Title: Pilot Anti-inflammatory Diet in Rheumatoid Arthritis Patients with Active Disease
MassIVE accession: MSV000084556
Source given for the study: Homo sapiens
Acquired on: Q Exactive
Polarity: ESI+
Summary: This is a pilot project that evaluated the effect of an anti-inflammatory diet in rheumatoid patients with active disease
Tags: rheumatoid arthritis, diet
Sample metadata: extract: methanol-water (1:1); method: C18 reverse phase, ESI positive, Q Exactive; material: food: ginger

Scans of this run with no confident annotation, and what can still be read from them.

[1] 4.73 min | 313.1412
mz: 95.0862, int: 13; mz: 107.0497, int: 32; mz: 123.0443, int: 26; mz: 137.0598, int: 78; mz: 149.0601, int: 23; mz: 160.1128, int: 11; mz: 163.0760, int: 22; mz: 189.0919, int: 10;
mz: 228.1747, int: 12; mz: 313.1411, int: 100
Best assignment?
Ion formula probably C17H22NaO4+. (p = 0.74).
Peak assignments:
- 95.0862 C7H11+
- 107.0497 C7H7O+
- 123.0443 C7H7O2+ loss of C10H15NaO2
- 149.0601 C9H9O2+ loss of C8H13NaO2
- 163.0760 C10H11O2+ loss of C7H11NaO2
- 189.0919 C12H13O2+ loss of C5H9NaO2
- 313.1411 precursor

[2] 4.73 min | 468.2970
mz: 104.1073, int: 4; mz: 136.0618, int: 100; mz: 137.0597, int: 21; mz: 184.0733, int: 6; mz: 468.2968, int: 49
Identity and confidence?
Ion formula probably C26H38N5O3+. (p = 0.76).
Peak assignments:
- 104.1073 C5H14NO+
- 136.0618 C5H6N5+
- 468.2968 precursor

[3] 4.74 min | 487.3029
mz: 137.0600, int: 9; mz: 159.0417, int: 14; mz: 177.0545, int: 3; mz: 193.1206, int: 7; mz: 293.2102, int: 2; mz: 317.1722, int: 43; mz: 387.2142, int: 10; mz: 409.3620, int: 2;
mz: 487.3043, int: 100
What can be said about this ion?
Ion formula probably C27H44NaO6+. (p = 0.81).
Peak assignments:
- 159.0417 C8H8NaO2+
- 177.0545 C10H9O3+
- 193.1206 C10H18NaO2+
- 293.2102 C16H30NaO3+ loss of C11H14O3
- 317.1722 C17H26NaO4+ loss of C10H18O2
- 387.2142 C21H32NaO5+ loss of C6H12O
- 487.3043 precursor

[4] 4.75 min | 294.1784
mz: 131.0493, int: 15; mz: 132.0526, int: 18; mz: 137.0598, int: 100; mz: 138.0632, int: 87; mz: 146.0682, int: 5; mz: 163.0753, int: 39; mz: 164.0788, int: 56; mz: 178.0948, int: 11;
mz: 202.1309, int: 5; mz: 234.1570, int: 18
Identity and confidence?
The ion is C17H25O4+. The selected precursor is its M+1 isotope peak.

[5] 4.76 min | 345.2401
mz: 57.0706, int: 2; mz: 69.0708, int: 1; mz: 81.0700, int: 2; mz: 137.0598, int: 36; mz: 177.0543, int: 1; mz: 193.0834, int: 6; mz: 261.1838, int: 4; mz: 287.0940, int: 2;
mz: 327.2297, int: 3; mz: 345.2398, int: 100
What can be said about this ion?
Ion formula probably C20H34NaO3+. (p = 0.85).
Peak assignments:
- 57.0706 C4H9+
- 81.0700 C6H9+
- 193.0834 C9H14NaO3+ loss of C11H20
- 261.1838 C15H26NaO2+ loss of C5H8O
- 327.2297 C20H32NaO2+ loss of H2O
- 345.2398 precursor

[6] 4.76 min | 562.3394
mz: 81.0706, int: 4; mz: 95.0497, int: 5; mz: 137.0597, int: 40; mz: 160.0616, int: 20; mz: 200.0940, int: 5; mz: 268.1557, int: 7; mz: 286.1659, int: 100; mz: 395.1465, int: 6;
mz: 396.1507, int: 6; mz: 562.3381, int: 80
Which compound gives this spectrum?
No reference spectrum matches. Formula: undetermined.

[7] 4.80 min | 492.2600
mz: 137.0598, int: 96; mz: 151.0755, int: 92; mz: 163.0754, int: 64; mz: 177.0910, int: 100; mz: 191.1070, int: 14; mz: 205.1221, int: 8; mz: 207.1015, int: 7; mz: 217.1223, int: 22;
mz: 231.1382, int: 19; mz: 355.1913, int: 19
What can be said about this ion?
Ion formula probably C26H38NO8+. (p = 0.74).
Peak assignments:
- 151.0755 C9H11O2+
- 163.0754 C10H11O2+
- 177.0910 C11H13O2+
- 191.1070 C12H15O2+
- 205.1221 C13H17O2+
- 207.1015 C12H15O3+
- 217.1223 C14H17O2+
- 231.1382 C15H19O2+
- 355.1913 C22H27O4+ loss of C4H11NO4

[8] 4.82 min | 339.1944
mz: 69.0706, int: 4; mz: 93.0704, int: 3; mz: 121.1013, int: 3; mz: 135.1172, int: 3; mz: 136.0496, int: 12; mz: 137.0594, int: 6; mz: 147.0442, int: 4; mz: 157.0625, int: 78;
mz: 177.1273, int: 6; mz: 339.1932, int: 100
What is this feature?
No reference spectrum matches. Candidate ion formulas, none certain: C20H28NaO3+ 0.11.

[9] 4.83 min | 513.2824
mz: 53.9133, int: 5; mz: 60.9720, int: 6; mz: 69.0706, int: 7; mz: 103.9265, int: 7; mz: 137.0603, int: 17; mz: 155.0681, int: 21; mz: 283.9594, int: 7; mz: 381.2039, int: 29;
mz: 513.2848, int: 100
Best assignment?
Ion formula probably C28H42NaO7+. (p = 0.71).
Peak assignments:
- 69.0706 C5H9+
- 155.0681 C6H12NaO3+
- 381.2039 C22H30NaO4+ loss of C6H12O3
- 513.2848 precursor

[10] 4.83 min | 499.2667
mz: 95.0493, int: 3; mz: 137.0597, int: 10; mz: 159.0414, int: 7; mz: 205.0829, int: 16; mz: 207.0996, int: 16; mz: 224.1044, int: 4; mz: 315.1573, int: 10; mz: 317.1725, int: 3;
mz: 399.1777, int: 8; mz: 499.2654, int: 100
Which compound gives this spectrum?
Ion formula probably C27H40NaO7+. (p = 0.55).
Peak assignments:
- 95.0493 C6H7O+
- 159.0414 C8H8NaO2+
- 207.0996 C10H16NaO3+
- 224.1044 C12H16O4+•
- 315.1573 C17H24NaO4+ loss of C10H16O3
- 317.1725 C17H26NaO4+ loss of C10H14O3
- 399.1777 C21H28NaO6+ loss of C6H12O
- 499.2654 precursor

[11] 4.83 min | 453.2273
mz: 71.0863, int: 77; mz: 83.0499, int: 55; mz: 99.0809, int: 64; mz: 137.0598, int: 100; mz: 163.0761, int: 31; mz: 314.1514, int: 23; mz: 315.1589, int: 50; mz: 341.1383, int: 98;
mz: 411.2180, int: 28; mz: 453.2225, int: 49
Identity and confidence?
Ion formula probably C27H33O6+. (p = 0.82).
Peak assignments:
- 71.0863 C5H11+
- 83.0499 C5H7O+
- 99.0809 C6H11O+
- 163.0761 C10H11O2+
- 314.1514 C19H22O4+•
- 315.1589 C19H23O4+ loss of C8H10O2
- 341.1383 C20H21O5+ loss of C7H12O
- 411.2180 C25H31O5+ loss of C2H2O

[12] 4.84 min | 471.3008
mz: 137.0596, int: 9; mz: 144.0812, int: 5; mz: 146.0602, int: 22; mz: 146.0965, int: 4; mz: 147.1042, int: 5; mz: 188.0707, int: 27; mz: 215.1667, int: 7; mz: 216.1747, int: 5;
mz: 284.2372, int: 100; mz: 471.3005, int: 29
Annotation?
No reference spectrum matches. Candidate ion formulas, none certain: C31H39N2O2+ 0.68. The first would be C31H38N2O2 as [M+H]+. Under C31H39N2O2+: fragments: 284.2372 C20H30N+, 216.1747 C15H22N+, 188.0707 C11H10NO2+, 146.0965 C10H12N+, 146.0602 C9H8NO+, 144.0812 C10H10N+.

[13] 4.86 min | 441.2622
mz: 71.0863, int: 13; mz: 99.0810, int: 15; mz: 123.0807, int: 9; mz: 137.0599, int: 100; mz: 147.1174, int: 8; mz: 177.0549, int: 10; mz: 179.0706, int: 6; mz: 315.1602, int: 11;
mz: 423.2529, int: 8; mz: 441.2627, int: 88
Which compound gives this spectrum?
Ion formula probably C27H37O5+. (p = 0.51).
Peak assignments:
- 71.0863 C5H11+
- 99.0810 C6H11O+
- 123.0807 C8H11O+
- 147.1174 C11H15+
- 177.0549 C10H9O3+
- 179.0706 C10H11O3+
- 315.1602 C19H23O4+ loss of C8H14O
- 423.2529 C27H35O4+ loss of H2O
- 441.2627 precursor

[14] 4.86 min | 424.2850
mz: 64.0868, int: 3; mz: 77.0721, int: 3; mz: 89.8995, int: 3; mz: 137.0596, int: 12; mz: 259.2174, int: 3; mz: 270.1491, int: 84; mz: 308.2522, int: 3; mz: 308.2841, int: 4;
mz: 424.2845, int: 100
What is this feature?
Ion formula probably C27H38NO3+. (p = 0.71).
Peak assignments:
- 270.1491 C17H20NO2+ loss of C10H18O
- 424.2845 precursor

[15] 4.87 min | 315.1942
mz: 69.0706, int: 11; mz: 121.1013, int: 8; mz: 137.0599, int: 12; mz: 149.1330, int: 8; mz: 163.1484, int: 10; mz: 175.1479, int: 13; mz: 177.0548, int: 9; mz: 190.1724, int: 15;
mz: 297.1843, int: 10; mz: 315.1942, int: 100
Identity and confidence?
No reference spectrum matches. Formula: undetermined. Precursor loses H2O to 297.1843. By mass alone: 163.1484 C12H19+, 149.1330 C11H17+, 121.1013 C9H13+.
